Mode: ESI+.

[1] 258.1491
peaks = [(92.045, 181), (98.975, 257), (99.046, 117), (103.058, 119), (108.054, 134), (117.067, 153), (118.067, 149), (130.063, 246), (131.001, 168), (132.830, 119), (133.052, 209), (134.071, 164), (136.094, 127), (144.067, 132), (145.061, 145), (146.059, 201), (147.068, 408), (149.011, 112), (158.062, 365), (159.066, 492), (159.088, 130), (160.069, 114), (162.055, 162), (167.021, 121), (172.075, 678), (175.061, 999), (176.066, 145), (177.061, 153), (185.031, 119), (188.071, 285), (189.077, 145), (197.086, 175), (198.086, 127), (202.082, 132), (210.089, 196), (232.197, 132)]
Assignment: The ion is C16H20NO2+. This scan alone may not settle the call. Some main peaks are unassigned, so the spectrum may be mixed. Retention time: 5.1 min.

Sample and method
Study organism: Homo sapiens
Acquired on: maXis
Preparation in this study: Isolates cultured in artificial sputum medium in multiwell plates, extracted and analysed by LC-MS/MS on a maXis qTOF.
Medium: artificial sputum medium
Material: culture
Data set: CF Strains ASM Media
